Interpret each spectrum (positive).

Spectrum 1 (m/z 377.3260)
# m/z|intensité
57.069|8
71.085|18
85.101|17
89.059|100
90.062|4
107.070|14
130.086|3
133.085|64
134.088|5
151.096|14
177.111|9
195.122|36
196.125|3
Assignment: [M+H]+ of C21H44O5; a weak lead is 2-[2-[2-(2-tridecoxyethoxy)ethoxy]ethoxy]ethanol, CCCCCCCCCCCCCOCCOCCOCCOCCO or something close to it. Confidence 0.58. Retention 10.4 min.
Possible structures for C21H44O5 [M+H]+ (probability): 0.58 2-[2-[2-(2-tridecoxyethoxy)ethoxy]ethoxy]ethanol, CCCCCCCCCCCCCOCCOCCOCCOCCO; 0.42 something else

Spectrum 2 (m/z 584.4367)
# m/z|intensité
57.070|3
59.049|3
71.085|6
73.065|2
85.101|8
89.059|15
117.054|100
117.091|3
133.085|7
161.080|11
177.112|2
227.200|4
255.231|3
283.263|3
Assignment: [M+NH4]+ of C29H58O10; a weak lead is CCCCCCCCCCCCOCCOCCOCCOCCOCCOCCOCCOCC(=O)OC or something close to it. Confidence 0.61. Retention 10.4 min.
Possible structures for C29H58O10 [M+NH4]+ (probability): 0.61 CCCCCCCCCCCCOCCOCCOCCOCCOCCOCCOCCOCC(=O)OC; 0.39 something else

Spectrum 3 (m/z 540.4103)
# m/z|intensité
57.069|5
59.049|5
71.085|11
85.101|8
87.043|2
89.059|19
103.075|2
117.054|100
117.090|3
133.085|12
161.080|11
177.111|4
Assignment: Likely CCCCCCCCCCCCOCCOCCOCCOCCOCCOCCOCC(=O)OC or a close isomer (C27H54O9, [M+NH4]+). Confidence 0.75. Retention 10.5 min.
Possible structures for C27H54O9 [M+NH4]+ (probability): 0.75 CCCCCCCCCCCCOCCOCCOCCOCCOCCOCCOCC(=O)OC; 0.25 something else

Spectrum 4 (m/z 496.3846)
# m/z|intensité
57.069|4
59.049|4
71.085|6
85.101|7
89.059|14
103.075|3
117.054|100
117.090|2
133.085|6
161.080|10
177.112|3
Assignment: Likely CCCCCCCCCCCCOCCOCCOCCOCCOCCOCC(=O)OC or a close isomer (C25H50O8, [M+NH4]+). Likely class: Carboxylic acids and derivatives. Confidence 0.74. Retention 10.5 min.
Possible structures for C25H50O8 [M+NH4]+ (probability): 0.74 CCCCCCCCCCCCOCCOCCOCCOCCOCCOCC(=O)OC; 0.26 something else

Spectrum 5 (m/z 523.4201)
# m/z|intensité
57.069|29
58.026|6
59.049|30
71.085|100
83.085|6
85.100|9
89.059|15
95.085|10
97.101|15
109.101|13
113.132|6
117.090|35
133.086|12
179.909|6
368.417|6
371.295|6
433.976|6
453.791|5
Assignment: C28H59O8+; most likely C28H58O8 as [M+H]+. No structure assigned. Confidence 0.71. Retention 10.5 min.

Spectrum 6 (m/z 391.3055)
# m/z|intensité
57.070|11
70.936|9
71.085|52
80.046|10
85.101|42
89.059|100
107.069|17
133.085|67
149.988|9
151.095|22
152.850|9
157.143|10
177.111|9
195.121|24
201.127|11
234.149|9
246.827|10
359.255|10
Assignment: Best ion formula, uncertain: C21H43O6+. Confidence 0.66. Retention 10.6 min.

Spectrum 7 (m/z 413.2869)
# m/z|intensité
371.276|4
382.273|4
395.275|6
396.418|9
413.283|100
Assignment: The ion is C21H42NaO6+. Another ion of the same compound would help confirm this. Retention 10.6 min.

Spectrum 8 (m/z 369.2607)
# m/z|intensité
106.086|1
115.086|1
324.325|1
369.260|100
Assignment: The ion is C19H38NaO5+. Another ion of the same compound would help confirm this. Retention 10.6 min.

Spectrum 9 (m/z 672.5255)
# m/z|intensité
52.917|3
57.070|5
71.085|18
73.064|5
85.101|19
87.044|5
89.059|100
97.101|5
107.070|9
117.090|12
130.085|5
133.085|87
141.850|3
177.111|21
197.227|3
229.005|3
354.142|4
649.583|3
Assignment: [M+NH4]+ of C34H70O11; a weak lead is CCCCCCCCCCCCCCOCCOCCOCCOCCOCCOCCOCCOCCOCCOCCO or something close to it. Confidence 0.53. Retention 10.6 min.
Possible structures for C34H70O11 [M+NH4]+ (probability): 0.44 CCCCCCCCCCCCCCOCCOCCOCCOCCOCCOCCOCCOCCOCCOCCO; 0.56 something else

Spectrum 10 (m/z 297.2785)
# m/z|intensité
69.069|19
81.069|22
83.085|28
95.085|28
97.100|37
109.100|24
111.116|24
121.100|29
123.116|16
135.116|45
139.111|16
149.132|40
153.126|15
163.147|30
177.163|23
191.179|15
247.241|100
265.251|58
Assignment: C19H37O2+; most likely C19H36O2 as [M+H]+. No structure assigned. Confidence 0.84. Retention 10.6 min.

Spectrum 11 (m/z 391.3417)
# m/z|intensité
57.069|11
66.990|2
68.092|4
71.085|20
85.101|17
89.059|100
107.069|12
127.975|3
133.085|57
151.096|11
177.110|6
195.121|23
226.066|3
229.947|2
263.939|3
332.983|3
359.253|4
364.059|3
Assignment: [M+H]+ of C22H46O5; a weak lead is 2-[2-[2-(2-tetradecoxyethoxy)ethoxy]ethoxy]ethanol, CCCCCCCCCCCCCCOCCOCCOCCOCCO or something close to it. Confidence 0.64. Retention 10.7 min.
Possible structures for C22H46O5 [M+H]+ (probability): 0.64 2-[2-[2-(2-tetradecoxyethoxy)ethoxy]ethoxy]ethanol, CCCCCCCCCCCCCCOCCOCCOCCOCCO; 0.36 something else

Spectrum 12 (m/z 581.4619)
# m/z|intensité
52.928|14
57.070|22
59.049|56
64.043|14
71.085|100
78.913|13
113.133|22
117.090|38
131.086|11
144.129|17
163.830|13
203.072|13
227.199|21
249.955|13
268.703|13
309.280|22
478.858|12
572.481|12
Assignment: Best ion formula, uncertain: C31H65O9+. Another ion of the same compound would help confirm this. Confidence 0.84. Retention 10.7 min.

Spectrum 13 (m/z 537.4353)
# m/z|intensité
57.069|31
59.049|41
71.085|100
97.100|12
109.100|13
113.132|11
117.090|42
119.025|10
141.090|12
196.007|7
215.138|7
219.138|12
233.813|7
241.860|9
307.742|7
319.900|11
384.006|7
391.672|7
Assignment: C29H61O8+; most likely C29H60O8 as [M+H]+. No structure assigned. Likely class: Organooxygen compounds. Confidence 0.83. Retention 10.8 min.
Possible structures for C29H60O8 [M+H]+ (probability): 0.16 CCCCCCCCOCC(C)OCC(C)OCC(C)OCC(C)OCC(C)OCC(C)OCC(C)O (in silico); 0.84 something else

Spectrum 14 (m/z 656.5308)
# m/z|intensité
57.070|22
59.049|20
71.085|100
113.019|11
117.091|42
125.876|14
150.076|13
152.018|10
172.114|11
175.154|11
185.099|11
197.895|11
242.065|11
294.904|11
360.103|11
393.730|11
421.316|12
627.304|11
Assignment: Best ion formula, uncertain: C34H74NO10+. Confidence 0.51. Retention 10.9 min.
Possible structures for C34H70O10 [M+NH4]+ (probability): 0.13 CCCCCCCCCCCCCCCCOCCOCCOCCOCCOCCOCCOCCOCCOCCO; 0.03 CCCCCCCCCCCCC(COCCOCCOCCOCCOCCOCCOCCOCCOCC)OCC; 0.84 something else

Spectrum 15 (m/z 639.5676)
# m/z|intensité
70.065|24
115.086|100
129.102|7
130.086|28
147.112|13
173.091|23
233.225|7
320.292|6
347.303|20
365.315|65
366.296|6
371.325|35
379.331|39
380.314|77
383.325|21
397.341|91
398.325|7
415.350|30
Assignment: [M+H]+ of C38H74N2O5; a weak lead is 5-amino-2-(7-icosanoyloxytridecanoylamino)pentanoic acid, CCCCCCCCCCCCCCCCCCCC(=O)OC(CCCCCC)CCCCCC(=O)NC(CCCN)C(=O)O or something close to it. Confidence 0.52. Retention 11.0 min.

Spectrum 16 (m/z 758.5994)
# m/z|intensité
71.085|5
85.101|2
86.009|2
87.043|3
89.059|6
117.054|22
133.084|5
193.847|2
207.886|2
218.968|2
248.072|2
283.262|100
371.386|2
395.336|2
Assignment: Best ion formula, uncertain: C39H84NO12+. Confidence 0.66. Retention 11.0 min.

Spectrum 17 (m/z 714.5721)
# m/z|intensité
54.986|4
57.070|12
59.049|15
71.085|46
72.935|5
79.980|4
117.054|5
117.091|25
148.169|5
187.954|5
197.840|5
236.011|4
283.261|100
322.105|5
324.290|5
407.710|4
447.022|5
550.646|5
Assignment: C37H80NO11+; most likely C37H76O11 as [M+NH4]+. No structure assigned. Confidence 0.81. Retention 11.0 min.
Possible structures for C37H76O11 [M+NH4]+ (probability): 0.33 CCCCCCCCCCCCOCC(C)OCC(C)OCC(C)OCC(C)OCC(C)OCCOCCOCCOCCOCCO; 0.03 CCCCCCCCCCCCCOCC(C)OCC(C)OCC(C)OCC(C)OCCOCCOCCOCCOCCOCCO; 0.64 something else

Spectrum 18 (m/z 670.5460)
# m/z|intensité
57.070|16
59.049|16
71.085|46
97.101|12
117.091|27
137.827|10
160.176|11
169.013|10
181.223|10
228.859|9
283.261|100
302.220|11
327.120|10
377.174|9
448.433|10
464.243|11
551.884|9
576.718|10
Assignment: C35H76NO10+; most likely C35H72O10 as [M+NH4]+. No structure assigned. A better scan would help confirm this. Confidence 0.88. Retention 11.1 min.
Possible structures for C35H72O10 [M+NH4]+ (probability): 0.11 CCCCCCCCOCC(C)OCC(C)OCC(C)OCC(C)OCC(C)OCC(C)OCC(C)OCC(C)OCC(C)O (in silico); 0.89 something else

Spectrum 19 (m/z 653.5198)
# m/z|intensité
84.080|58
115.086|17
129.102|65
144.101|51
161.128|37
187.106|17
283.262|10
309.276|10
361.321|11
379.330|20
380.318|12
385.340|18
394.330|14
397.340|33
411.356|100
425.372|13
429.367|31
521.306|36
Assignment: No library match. No formula scored well. Small ions: 161.128 C7H17N2O2+, 144.101 C7H14NO2+, 129.102 C6H13N2O+, 115.086 C5H11N2O+, 84.080 C5H10N+. Commonly read as 84.080 (lysine or pipecolate immonium), though other structures fit. Retention 11.1 min.

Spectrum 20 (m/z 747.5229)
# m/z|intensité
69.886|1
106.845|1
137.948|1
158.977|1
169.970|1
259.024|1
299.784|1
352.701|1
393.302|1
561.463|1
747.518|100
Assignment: Best ion formula, uncertain: C38H76NaO12+. Another ion of the same compound would help confirm this. Retention 11.3 min.

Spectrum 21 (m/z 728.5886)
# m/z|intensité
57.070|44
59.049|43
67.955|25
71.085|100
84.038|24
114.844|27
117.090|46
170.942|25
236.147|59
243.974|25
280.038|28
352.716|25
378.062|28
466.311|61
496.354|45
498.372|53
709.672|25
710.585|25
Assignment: The ion is C38H82NO11+. A better scan would help confirm this. Retention 11.3 min.

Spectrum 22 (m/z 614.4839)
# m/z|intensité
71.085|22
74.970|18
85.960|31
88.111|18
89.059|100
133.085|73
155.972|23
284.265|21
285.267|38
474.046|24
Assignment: C31H68NO10+; most likely C31H64O10 as [M+NH4]+. No structure assigned. Likely class: Organooxygen compounds. Confidence 0.87. Retention 11.5 min.
Possible structures for C31H64O10 [M+NH4]+ (probability): 0.46 CCCCCCCCCCCCCOCCOCCOCCOCCOCCOCCOCCOCCOCCO; 0.08 CCCCCCCCOCCOCCOCCOCCOCCOCCOCCOCCOCCOCCCCC; 0.04 CCCCCCCOCCOCCOCCOCCOCCOCCOCCOCCOCCOCCCCCC; 0.03 CCCCCCCCOCCOCCOCCOCCOCCOCCOCCOCCOCCOCC(C)CC; 0.39 something else

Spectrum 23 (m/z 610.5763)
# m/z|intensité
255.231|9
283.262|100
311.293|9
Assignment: Best ion formula, uncertain: C38H76NO4+. Confidence 0.82. Retention 11.5 min.
Possible structures for C38H76NO4 [M]+ (probability): 0.36 bis(2-hexadecanoyloxyethyl)-dimethylazanium, CCCCCCCCCCCCCCCC(=O)OCC[N+](C)(C)CCOC(=O)CCCCCCCCCCCCCCC; 0.64 something else

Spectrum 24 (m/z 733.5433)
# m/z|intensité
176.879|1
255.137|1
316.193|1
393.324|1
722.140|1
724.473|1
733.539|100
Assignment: The ion is C38H78NaO11+. Another ion of the same compound would help confirm this. Retention 11.6 min.

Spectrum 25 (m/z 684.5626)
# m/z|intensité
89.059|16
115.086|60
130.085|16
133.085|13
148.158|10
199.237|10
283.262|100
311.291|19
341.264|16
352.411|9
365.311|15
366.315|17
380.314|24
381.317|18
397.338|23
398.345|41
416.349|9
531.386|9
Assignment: The ion is C36H78NO10+. A better scan would help confirm this. Retention 11.6 min.

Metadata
Source given for the study: environmental samples
Instrument: LTQ Orbitrap Elite
This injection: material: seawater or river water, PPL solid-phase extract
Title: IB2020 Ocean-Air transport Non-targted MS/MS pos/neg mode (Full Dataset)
